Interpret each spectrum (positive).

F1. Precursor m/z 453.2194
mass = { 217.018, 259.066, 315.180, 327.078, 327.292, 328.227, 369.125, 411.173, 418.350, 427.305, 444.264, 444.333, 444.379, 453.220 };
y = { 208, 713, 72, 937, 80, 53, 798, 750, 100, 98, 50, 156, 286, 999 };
ann = ["", "", "", "C18H16O4P+", "", "", "C21H22O4P+ (C6H12 lost)", "C24H28O4P+ (C3H6 lost)", "", "", "", "", "", "precursor"]
Result: [M+H]+ of C27H33O4P; a weak lead is Tris(4-isopropylphenyl) phosphate, CC(C)c1ccc(OP(=O)(Oc2ccc(C(C)C)cc2)Oc2ccc(C(C)C)cc2)cc1 or something close to it. (p = 0.65). Elutes at 199 s.
Candidates for C27H33O4P [M+H]+, with the chance of each: 44% Tris(4-isopropylphenyl) phosphate, CC(C)c1ccc(OP(=O)(Oc2ccc(C(C)C)cc2)Oc2ccc(C(C)C)cc2)cc1; 12% Tris(2-isopropylphenyl) phosphate, CC(C)c1ccccc1OP(=O)(Oc1ccccc1C(C)C)Oc1ccccc1C(C)C; 4% tris(3-propan-2-ylphenyl) phosphate, CC(C)c1cccc(OP(=O)(Oc2cccc(C(C)C)c2)Oc2cccc(C(C)C)c2)c1; 3% tris(4-propylphenyl) phosphate, CCCc1ccc(OP(=O)(Oc2ccc(CCC)cc2)Oc2ccc(CCC)cc2)cc1; 3% tris(2-propylphenyl) phosphate, CCCc1ccccc1OP(=O)(Oc1ccccc1CCC)Oc1ccccc1CCC; 34% none of these

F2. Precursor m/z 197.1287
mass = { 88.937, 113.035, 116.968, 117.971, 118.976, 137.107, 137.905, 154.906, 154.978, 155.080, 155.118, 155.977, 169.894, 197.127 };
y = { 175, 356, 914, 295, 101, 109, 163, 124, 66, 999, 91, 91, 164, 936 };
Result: Best ion formula, uncertain: C10H17N2O2+. The call may need more than this one scan. Elutes at 206 s.

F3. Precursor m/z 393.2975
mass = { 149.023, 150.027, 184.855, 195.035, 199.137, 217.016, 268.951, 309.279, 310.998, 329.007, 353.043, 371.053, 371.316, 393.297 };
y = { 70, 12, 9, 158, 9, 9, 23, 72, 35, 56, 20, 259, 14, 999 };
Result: Best ion formula, uncertain: C22H42NaO4+. This ion alone may not settle the call. Elutes at 210 s.

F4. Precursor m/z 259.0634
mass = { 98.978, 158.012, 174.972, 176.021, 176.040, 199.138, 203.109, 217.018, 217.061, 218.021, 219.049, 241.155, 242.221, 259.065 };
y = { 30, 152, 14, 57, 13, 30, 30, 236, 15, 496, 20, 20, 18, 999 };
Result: Probably not a sample metabolite as such: iron adduct ion, FeC13H17NO+. (p = 0.67). Elutes at 212 s.

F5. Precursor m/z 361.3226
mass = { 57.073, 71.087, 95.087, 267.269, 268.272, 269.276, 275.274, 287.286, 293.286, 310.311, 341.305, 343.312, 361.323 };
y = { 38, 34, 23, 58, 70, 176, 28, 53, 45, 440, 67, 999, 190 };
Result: Composition C21H43O4+; not identified further. What was isolated is the M+2 isotope of that ion. Elutes at 216 s.

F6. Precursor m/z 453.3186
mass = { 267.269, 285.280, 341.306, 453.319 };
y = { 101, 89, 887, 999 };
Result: Candidate ion formulas, none certain: C24H46NaO6+ (93% of fragment height). Elutes at 217 s.

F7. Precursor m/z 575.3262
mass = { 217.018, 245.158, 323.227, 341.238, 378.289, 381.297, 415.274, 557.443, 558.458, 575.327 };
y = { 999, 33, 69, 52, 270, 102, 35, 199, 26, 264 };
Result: Candidate ion formulas, none certain: C30H47N4O5S+ (81% of fragment height). Elutes at 222 s.

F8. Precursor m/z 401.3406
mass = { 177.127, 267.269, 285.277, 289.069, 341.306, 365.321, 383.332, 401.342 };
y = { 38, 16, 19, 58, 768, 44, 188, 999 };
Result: Best ion formula, uncertain: C27H45O2+. Elutes at 225 s.

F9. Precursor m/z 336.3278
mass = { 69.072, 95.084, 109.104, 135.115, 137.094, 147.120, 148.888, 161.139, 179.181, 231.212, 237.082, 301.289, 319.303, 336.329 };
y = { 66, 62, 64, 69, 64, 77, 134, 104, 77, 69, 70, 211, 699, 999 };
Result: Mass differences fit NH3 to 319.303. Elutes at 231 s.

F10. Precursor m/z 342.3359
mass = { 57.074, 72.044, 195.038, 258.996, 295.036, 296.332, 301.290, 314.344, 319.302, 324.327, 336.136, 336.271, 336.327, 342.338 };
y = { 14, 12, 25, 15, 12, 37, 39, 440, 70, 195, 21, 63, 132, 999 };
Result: Mass differences fit H2O to 324.327. Candidate ion formulas, none certain: C21H44NO2+ (37% of fragment height). The first would be C21H43NO2 as [M+H]+. Assuming C21H44NO2+: fragment formulas: 324.327 C21H42NO+, 314.344 C20H44NO+, 296.332 C20H42N+. Elutes at 232 s.

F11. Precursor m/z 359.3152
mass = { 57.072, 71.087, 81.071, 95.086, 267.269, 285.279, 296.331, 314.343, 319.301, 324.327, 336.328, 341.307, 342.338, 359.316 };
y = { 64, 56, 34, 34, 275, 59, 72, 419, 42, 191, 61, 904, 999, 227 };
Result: Best ion formula, uncertain: C21H43O4+. Some main peaks are unassigned, so the spectrum may be mixed. Elutes at 232 s.

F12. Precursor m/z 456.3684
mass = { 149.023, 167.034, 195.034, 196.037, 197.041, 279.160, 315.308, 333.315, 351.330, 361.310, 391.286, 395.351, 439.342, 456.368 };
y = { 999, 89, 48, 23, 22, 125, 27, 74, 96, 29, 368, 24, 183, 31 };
ann = ["C8H5O3+", "C8H7O4+", "", "", "", "", "", "C23H41O+", "", "", "", "", "C26H47O5+ (NH3 lost)", "precursor"]
Result: Ion C26H50NO5+, likely [M+NH4]+ of C26H46O5; structure open. A better scan would help confirm this. (p = 0.89). Elutes at 242 s.
Candidates for C26H46O5 [M+NH4]+, with the chance of each: 37% CCCCCCCCCCCCCCCCCC=C1CC(CO)(COC(C)=O)OC1=O; 63% none of these

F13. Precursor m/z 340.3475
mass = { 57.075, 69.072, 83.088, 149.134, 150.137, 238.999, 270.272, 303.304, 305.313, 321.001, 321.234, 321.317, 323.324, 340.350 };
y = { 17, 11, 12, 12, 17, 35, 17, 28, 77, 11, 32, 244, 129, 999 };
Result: Best ion formula, uncertain: C22H44NO+. What was isolated is the M+2 isotope of that ion. (p = 0.60). Elutes at 271 s.

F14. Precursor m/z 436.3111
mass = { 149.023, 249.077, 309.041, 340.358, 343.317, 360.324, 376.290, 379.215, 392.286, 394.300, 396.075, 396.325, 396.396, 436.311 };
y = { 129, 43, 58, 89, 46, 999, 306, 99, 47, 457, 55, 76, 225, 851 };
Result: Mass differences fit C2H2O to 394.300, C2H4O2 to 376.290. Candidate ion formulas, none certain: C22H46NO5S+ (49% of fragment height). Elutes at 272 s.

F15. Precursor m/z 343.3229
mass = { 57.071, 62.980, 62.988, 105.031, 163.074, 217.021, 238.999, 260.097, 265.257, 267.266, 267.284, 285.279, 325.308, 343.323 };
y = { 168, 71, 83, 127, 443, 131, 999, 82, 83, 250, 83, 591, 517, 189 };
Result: By mass alone: 57.071 C4H9+. Elutes at 273 s.

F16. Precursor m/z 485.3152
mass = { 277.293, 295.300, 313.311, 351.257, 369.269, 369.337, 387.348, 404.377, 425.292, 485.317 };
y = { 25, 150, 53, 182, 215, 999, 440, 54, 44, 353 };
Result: Candidate ion formulas, none certain: C23H51O6P2+ (81% of fragment height). Elutes at 278 s.

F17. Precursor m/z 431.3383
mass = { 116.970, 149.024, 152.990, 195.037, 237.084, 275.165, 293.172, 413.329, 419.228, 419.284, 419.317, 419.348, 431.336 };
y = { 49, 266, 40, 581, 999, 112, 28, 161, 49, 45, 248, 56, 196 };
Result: Best ion formula, uncertain: C24H47O6+. Some main peaks are unassigned, so the spectrum may be mixed. Elutes at 283 s.

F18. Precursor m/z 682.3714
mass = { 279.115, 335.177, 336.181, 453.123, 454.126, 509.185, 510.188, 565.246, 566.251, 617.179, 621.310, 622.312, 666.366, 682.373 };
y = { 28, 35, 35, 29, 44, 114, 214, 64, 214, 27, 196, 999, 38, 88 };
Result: Candidate ion formulas, none certain: C35H57NO10P+ (86% of fragment height). Elutes at 284 s.

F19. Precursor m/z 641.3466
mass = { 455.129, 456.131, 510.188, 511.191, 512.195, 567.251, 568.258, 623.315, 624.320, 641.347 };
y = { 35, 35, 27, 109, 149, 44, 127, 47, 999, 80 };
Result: Mass differences fit NH3 to 624.320. Elutes at 286 s.

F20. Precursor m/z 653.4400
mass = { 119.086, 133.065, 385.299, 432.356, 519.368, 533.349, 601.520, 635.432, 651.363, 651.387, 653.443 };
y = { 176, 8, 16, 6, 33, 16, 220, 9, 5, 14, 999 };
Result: Best ion formula, uncertain: C40H61O7+. This ion alone may not settle the call. Elutes at 323 s.

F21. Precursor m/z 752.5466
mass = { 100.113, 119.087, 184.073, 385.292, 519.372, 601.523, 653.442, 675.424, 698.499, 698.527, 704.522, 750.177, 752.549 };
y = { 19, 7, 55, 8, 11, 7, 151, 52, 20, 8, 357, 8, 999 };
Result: By mass alone: 100.113 C6H14N+. Candidate ion formulas, none certain: C39H79NO10P+ (77% of fragment height). Elutes at 324 s.

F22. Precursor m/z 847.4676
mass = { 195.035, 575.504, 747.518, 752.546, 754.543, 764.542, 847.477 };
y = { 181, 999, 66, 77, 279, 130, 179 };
ann = ["", "C37H67O4+", "", "", "", "", "precursor"]
Result: Best ion formula, uncertain: C48H73KO8P+. This ion alone may not settle the call. (p = 0.56). Elutes at 325 s.

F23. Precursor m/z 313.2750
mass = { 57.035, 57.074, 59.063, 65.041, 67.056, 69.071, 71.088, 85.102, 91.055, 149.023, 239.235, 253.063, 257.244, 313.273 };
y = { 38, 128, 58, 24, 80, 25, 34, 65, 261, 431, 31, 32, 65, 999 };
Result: By mass alone: 91.055 C7H7+, 85.102 C6H13+. Commonly read as 91.055 (benzyl or tropylium), though other structures fit. Elutes at 333 s.

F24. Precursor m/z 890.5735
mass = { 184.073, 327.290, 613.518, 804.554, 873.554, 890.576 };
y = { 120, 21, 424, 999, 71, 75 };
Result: Best ion formula, uncertain: C46H85NO13P+. Elutes at 335 s.

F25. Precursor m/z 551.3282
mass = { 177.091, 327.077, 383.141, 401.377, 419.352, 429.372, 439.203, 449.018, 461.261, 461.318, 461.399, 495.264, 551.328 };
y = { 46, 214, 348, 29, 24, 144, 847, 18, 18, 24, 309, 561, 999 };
ann = ["", "C18H16O4P+", "C22H24O4P+", "", "", "", "C26H32O4P+", "", "", "", "", "", "precursor"]
Result: Tentatively bis(2,4-ditert-butylphenyl) phenyl phosphate, CC(C)(C)c1ccc(OP(=O)(Oc2ccccc2)Oc2ccc(C(C)(C)C)cc2C(C)(C)C)c(C(C)(C)C)c1 (C34H47O4P, [M+H]+). Likely class: Organic phosphoric acids and derivatives. (p = 0.52). Elutes at 339 s.
Candidates for C34H47O4P [M+H]+, with the chance of each: 52% bis(2,4-ditert-butylphenyl) phenyl phosphate, CC(C)(C)c1ccc(OP(=O)(Oc2ccccc2)Oc2ccc(C(C)(C)C)cc2C(C)(C)C)c(C(C)(C)C)c1; 48% none of these

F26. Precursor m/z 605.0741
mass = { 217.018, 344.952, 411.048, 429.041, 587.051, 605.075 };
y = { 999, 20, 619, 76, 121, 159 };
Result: Candidate ion formulas, none certain: C21H21N2O19+ (84% of fragment height). Elutes at 346 s.

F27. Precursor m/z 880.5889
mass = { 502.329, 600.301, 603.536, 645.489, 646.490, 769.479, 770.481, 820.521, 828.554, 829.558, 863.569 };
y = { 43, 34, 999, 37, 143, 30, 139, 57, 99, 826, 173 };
ann = ["C26H49NO6P+", "", "C39H71O4+", "", "", "", "C44H69NO8P+", "", "C48H79NO8P+ (C4H4 lost)", "", ""]
Result: Tentatively the lipid PC 44:11 (C52H82NO8P, [M+H]+). A better scan would help confirm this. (p = 0.59). Elutes at 353 s.

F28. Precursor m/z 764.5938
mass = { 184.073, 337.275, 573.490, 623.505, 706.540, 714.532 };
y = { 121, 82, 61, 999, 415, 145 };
ann = ["C5H15NO4P+", "C21H37O3+", "", "C37H70NO4P+•", "", ""]
Result: Best ion formula, uncertain: C45H83NO6P+. This ion alone may not settle the call. (p = 0.61). Elutes at 356 s.

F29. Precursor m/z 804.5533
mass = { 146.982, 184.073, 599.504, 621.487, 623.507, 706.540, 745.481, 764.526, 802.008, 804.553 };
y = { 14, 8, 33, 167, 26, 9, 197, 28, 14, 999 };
ann = ["C2H5NaO4P+", "", "", "", "C41H67O4+", "", "C41H71NaO8P+ (C3H9N lost)", "", "", "precursor"]
Result: Ion C44H80NNaO8P+, likely [M+Na]+ of C44H80NO8P; structure open. Likely class: Glycerophospholipids. (p = 0.73). Elutes at 356 s.

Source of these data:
Species: Mus musculus
Material: plasma
Time: 10.4 months of age
Treatment: control diet (maternal)
Method: QTOF positive mode
Study: Metabolomics Workbench ST000779 - GNPS - Lipidomics pilot project for mice exposure to bisphenol A and high fat diets
